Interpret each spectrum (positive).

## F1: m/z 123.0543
- top (>60%): 80.050 [C5H6N+ (loss of HNCO)]	123.055 [precursor]
- high (25-60%): 96.043 [C5H6NO+ (loss of HCN)]
- mid (5-25%): 81.042	83.059
Interpretation: Likely Nicotinamide, NC(=O)c1cccnc1 (C6H6N2O, [M+H]+). Likely class: Pyridines and derivatives. Confidence 0.89. Elutes at 5.8 min.
Candidates for C6H6N2O [M+H]+, with the chance of each: Nicotinamide, NC(=O)c1cccnc1 (89%); Isonicotinamide, NC(=O)c1ccncc1 (6%); something else (5%)

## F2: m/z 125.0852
- top (>60%): 83.059 [C4H7N2+ (loss of CH2N2)]	125.082 [precursor]
- high (25-60%): 84.043	84.066
- mid (5-25%): 82.051	96.041
Interpretation: C5H9N4+; most likely C5H8N4 as [M+H]+. No structure assigned. Confidence 0.80. Elutes at 5.9 min.

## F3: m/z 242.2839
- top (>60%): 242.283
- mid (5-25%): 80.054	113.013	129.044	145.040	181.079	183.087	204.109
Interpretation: Best ion formula, uncertain: C16H36N+. Elutes at 5.9 min.

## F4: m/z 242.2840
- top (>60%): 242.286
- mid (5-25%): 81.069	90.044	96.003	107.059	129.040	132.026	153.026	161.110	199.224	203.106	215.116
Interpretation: Best ion formula, uncertain: C16H36N+. Elutes at 6.0 min.

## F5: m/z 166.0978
- top (>60%): 124.088 [C6H10N3+ (loss of C2H2O)]
- high (25-60%): 83.059 [C4H7N2+ (loss of C4H5NO)]
- mid (5-25%): 78.031	93.067	105.045 [C6H5N2+ (loss of C2H7NO)]	107.060 [C6H7N2+ (loss of C2H5NO)]	125.083
- low (<5%): 84.039
Interpretation: Best ion formula, uncertain: C8H12N3O+. This scan alone may not settle the call. Confidence 0.70. Elutes at 6.0 min.

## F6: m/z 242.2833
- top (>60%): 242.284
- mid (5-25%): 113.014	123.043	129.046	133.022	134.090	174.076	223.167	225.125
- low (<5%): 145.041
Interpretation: Best ion formula, uncertain: C16H36N+. This scan alone may not settle the call. Elutes at 6.1 min.

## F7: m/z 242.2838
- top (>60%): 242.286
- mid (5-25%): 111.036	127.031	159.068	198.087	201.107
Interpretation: Best ion formula, uncertain: C16H36N+. Elutes at 6.1 min.

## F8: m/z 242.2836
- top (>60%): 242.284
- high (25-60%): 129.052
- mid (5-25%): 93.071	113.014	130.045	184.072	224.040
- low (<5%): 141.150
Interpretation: Best ion formula, uncertain: C16H36N+. This scan alone may not settle the call. Elutes at 6.1 min.

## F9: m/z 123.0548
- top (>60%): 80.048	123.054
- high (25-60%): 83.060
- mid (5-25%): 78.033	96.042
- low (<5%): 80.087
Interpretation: Composition C6H7N2O+; not identified further. This scan alone may not settle the call. Elutes at 6.1 min.

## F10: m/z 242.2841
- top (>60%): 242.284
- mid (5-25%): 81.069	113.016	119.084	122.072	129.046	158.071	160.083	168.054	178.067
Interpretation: Best ion formula, uncertain: C16H36N+. Elutes at 6.1 min.

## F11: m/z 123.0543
- top (>60%): 80.050 [C5H6N+ (loss of HNCO)]	123.055 [precursor]
- high (25-60%): 83.059	96.043 [C5H6NO+ (loss of HCN)]
- mid (5-25%): 78.033 [C5H4N+ (loss of CH3NO)]	84.079	94.063	103.952	106.073	107.061	108.043	108.079
Interpretation: Likely Nicotinamide, NC(=O)c1cccnc1 (C6H6N2O, [M+H]+). Likely class: Pyridines and derivatives. Confidence 0.83. Elutes at 6.1 min.
Candidates for C6H6N2O [M+H]+, with the chance of each: Nicotinamide, NC(=O)c1cccnc1 (83%); something else (17%)

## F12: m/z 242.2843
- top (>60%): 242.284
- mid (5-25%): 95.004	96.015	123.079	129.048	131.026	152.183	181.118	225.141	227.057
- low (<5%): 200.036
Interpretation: Best ion formula, uncertain: C16H36N+. Elutes at 6.2 min.

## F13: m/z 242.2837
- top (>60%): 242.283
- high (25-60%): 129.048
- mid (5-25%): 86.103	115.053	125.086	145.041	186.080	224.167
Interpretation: Composition C16H36N+; not identified further. This scan alone may not settle the call. Elutes at 6.2 min.

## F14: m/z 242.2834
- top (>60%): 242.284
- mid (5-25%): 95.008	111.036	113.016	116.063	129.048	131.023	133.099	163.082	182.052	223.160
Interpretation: Best ion formula, uncertain: C16H36N+. This scan alone may not settle the call. Elutes at 6.2 min.

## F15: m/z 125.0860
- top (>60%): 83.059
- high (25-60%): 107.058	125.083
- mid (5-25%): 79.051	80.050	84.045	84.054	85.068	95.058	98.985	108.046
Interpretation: Low-mass fragments fit 80.050 C5H6N+. Elutes at 6.3 min.

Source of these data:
Instrument: maXis
Sample: run type: blank
Project: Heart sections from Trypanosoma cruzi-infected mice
